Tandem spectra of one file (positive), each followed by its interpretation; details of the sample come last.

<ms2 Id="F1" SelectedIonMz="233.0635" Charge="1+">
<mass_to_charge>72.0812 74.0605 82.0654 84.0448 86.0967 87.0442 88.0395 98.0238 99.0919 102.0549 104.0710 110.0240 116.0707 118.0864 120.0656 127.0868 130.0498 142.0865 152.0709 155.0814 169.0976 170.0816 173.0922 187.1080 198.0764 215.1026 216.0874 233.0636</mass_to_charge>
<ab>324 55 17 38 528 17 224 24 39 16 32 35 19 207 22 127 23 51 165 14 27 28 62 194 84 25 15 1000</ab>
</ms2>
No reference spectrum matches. No formula scored well. Low-mass fragments fit 110.0240 C5H4NO2+, 88.0395 C3H6NO2+, 84.0448 C4H6NO+, 74.0605 C3H8NO+. RT 111 s.

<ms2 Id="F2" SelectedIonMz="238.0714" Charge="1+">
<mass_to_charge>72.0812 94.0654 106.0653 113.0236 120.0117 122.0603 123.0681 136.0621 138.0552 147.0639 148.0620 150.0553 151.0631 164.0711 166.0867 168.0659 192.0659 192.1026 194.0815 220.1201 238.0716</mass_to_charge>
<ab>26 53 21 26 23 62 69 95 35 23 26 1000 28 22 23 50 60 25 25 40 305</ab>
<assignment>"" "C6H8N+ loss of C5H4O5" "" "" "" "C7H8NO+ loss of C4H4O4" "" "" "" "" "" "C8H8NO2+ loss of C3H4O3" "" "" "" "C8H10NO3+ loss of C3H2O2" "C10H10NO3+ loss of CH2O2" "" "" "" "C11H12NO5+ precursor"</assignment>
</ms2>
Ion C11H12NO5+, likely [M+H]+ of C11H11NO5; structure open. RT 145 s.

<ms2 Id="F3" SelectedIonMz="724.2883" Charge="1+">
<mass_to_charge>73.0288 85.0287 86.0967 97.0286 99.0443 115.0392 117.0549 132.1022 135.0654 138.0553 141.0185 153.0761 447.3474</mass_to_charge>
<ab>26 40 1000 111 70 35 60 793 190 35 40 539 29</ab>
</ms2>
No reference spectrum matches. Ranked ion formulas (unconfirmed): C27H50NO21+ (93% of fragment height). Assuming C27H50NO21+: main product ions: 153.0761 C5H13O5+, 135.0654 C5H11O4+, 132.1022 C6H14NO2+, 117.0549 C5H9O3+, 99.0443 C5H7O2+, 97.0286 C5H5O2+, 86.0967 C5H12N+. RT 112 s.

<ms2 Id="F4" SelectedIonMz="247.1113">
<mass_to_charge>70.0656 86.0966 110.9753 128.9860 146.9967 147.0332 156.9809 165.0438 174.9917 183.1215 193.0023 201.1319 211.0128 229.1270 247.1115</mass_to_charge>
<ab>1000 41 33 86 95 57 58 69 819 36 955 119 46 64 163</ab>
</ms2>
Ion formula probably C10H19N2O3S+. Much of the strong signal is not assigned to this ion. RT 137 s.

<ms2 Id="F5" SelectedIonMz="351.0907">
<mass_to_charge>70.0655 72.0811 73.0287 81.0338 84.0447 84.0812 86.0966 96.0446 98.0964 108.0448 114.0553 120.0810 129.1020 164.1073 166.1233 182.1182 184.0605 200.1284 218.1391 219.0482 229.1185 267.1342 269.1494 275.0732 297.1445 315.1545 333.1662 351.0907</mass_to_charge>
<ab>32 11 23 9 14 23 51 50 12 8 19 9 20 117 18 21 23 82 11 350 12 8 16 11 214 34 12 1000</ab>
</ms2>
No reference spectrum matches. No formula scored well. Losses from the precursor: C5H8O4 to 219.0482. Low-mass fragments fit 114.0553 C5H8NO2+, 96.0446 C5H6NO+, 86.0966 C5H12N+, 84.0812 C5H10N+, 73.0287 C3H5O2+, 70.0655 C4H8N+. RT 104 s.

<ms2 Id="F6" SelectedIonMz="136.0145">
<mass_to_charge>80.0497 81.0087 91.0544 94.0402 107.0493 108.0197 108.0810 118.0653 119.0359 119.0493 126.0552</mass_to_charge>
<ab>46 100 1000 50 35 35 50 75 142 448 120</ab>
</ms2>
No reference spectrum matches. No formula scored well. RT 132 s.

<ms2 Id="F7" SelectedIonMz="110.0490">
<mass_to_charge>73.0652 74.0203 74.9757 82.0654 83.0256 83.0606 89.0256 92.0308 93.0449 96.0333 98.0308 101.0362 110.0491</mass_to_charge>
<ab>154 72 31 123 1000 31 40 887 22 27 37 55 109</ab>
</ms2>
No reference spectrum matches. No formula scored well. RT 130 s.

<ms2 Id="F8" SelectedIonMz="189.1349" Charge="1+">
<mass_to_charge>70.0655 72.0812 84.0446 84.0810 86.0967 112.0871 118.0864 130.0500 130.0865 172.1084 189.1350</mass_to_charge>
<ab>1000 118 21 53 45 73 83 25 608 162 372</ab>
<assignment>"C4H8N+ loss of C3H9N3O2" "C4H10N+ loss of C3H7N3O2" "" "C5H10N+ loss of C2H7N3O2" "C5H12N+ loss of C2H5N3O2" "C5H10N3+ loss of C2H7NO2" "C5H12NO2+ loss of C2H5N3" "" "C6H12NO2+ loss of CH5N3" "C7H14N3O2+ loss of NH3" "C7H17N4O2+ precursor"</assignment>
</ms2>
[M+H]+ of C7H16N4O2; probably Arginine methyl ester, COC(=O)C(N)CCCN=C(N)N or a near isomer. Likely class: Carboxylic acids and derivatives. RT 103 s.

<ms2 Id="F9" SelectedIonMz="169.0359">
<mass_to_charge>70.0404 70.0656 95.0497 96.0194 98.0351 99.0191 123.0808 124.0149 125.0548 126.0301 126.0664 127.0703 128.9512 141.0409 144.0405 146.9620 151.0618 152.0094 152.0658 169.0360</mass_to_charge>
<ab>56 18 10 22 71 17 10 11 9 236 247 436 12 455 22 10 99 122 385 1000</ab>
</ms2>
[M+H]+ of C5H4N4O3; best candidate, uncertain: Uric acid, O=c1[nH]c(=O)c2[nH]c(O)nc2[nH]1. RT 116 s.

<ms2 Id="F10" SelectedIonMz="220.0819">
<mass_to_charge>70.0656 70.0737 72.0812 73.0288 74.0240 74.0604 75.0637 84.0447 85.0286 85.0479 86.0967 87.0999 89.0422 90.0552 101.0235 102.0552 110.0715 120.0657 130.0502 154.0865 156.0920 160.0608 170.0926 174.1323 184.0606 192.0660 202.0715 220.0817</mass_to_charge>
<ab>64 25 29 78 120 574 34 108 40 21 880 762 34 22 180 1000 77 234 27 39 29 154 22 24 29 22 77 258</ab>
<assignment>"C4H8N+ loss of C4H6O6" "" "" "C3H5O2+ loss of C5H9NO4" "C2H4NO2+ loss of C6H10O4" "C3H8NO+ loss of C5H6O5" "" "C4H6NO+ loss of C4H8O5" "C4H5O2+ loss of C4H9NO4" "" "C5H12N+ loss of C3H2O6" "" "" "" "C4H5O3+ loss of C4H9NO3" "C4H8NO2+ loss of C4H6O4" "" "C4H10NO3+ loss of C4H4O3" "" "" "" "C6H10NO4+ loss of C2H4O2" "" "" "" "" "C8H12NO5+ loss of H2O" "C8H14NO6+ precursor"</assignment>
</ms2>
Tentatively O-succinyl-homoserine, NC(CCOC(=O)CCC(=O)O)C(=O)O or a related isomer (C8H13NO6, [M+H]+). RT 101 s.
Chance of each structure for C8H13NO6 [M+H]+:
  O-succinyl-homoserine, NC(CCOC(=O)CCC(=O)O)C(=O)O 0.35
  none of these 0.65

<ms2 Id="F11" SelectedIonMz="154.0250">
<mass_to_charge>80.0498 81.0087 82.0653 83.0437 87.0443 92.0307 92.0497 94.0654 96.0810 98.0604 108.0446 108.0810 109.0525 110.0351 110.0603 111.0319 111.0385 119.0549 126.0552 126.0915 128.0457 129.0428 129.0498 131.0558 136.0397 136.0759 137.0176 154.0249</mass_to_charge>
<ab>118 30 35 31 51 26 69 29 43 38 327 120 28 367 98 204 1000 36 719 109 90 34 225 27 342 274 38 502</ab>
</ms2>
Ion formula probably C5H4N3O3+. This spectrum alone may not be enough to confirm it. Much of the strong signal is not assigned to this ion. RT 133 s.

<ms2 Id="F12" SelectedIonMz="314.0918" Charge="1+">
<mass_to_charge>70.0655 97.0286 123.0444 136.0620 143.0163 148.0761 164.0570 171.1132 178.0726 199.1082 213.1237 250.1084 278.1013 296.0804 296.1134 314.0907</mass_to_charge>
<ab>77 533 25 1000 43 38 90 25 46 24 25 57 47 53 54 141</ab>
<assignment>"C4H8N+" "C5H5O2+" "" "C5H6N5+ protonated adenine" "C6H7O2S+ loss of C5H9N5O2" "" "C6H6N5O+ loss of C5H10O3S" "" "C7H8N5O+ loss of C4H8O3S" "" "" "" "" "C11H14N5O3S+ loss of H2O" "" "C11H16N5O4S+ precursor"</assignment>
</ms2>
Likely 5'-Deoxy-5'-(methylsulfinyl)adenosine, C[S+]([O-])CC1OC(n2cnc3c(N)ncnc32)C(O)C1O (C11H15N5O4S, [M+H]+). RT 131 s.
Chance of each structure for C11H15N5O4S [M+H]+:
  5'-Deoxy-5'-(methylsulfinyl)adenosine, C[S+]([O-])CC1OC(n2cnc3c(N)ncnc32)C(O)C1O 0.70
  none of these 0.30

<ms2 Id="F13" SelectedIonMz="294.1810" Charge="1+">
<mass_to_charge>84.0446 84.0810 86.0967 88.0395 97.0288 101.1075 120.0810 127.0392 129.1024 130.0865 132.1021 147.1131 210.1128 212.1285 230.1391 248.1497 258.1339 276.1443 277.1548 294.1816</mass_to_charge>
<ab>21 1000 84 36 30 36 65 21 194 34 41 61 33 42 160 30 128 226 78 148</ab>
<assignment>"" "C5H10N+" "C5H12N+" "" "" "" "C8H10N+ loss of C7H14N2O3" "" "C6H13N2O+ loss of C9H11NO2" "" "C6H14NO2+ loss of C9H10N2O" "C6H15N2O2+ loss of C9H9NO" "" "C11H18NO3+ loss of C4H6N2" "" "" "" "" "C15H21N2O3+ loss of NH3" "C15H24N3O3+ precursor"</assignment>
</ms2>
Tentatively Lysylphenylalanine, NCCCCC(N)C(=O)NC(Cc1ccccc1)C(=O)O or a related isomer (C15H23N3O3, [M+H]+). RT 136 s.
Chance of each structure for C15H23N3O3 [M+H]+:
  Lysylphenylalanine, NCCCCC(N)C(=O)NC(Cc1ccccc1)C(=O)O 0.69
  phenylalanyllysine, NCCCCC(NC(=O)C(N)Cc1ccccc1)C(=O)O 0.03
  none of these 0.28

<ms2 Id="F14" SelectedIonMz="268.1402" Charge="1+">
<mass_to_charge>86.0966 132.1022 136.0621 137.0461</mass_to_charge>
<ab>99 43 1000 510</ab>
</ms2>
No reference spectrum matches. Ranked ion formulas (unconfirmed): C11H18N5O3+ (91% of fragment height). Top candidate: [M+H]+ of C11H17N5O3. Assuming C11H18N5O3+: fragments: 137.0461 C5H5N4O+, 136.0621 C5H6N5+, 132.1022 C6H14NO2+, 86.0966 C5H12N+. RT 110 s.

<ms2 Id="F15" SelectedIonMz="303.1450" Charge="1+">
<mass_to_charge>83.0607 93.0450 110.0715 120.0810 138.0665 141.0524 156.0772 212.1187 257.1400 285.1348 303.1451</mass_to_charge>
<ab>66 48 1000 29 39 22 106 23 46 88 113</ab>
<assignment>"C4H7N2+" "C5H5N2+" "C5H8N3+ loss of C10H11NO3" "" "" "" "C6H10N3O2+ loss of C9H9NO" "" "C14H17N4O+ loss of CH2O2" "C15H17N4O2+ loss of H2O" "C15H19N4O3+ precursor"</assignment>
</ms2>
Tentatively Histidinyl-Phenylalanine, NC(Cc1cnc[nH]1)C(=O)NC(Cc1ccccc1)C(=O)O or a related isomer (C15H18N4O3, [M+H]+). RT 134 s.
Chance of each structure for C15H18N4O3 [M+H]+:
  Histidinyl-Phenylalanine, NC(Cc1cnc[nH]1)C(=O)NC(Cc1ccccc1)C(=O)O 0.30
  Phe-his, NC(Cc1ccccc1)C(=O)NC(Cc1cnc[nH]1)C(=O)O 0.05
  none of these 0.65

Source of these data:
Species: Solanum lycopersicum
Mass spectrometer: Q Exactive
This injection: method: Scherzo column, positive ESI, Q Exactive; material: Locular Tissue; extract: methanol-water (1:1)
Data set: Tomato Endophyte Positive Mode
Keywords: Tomato, Endophyte
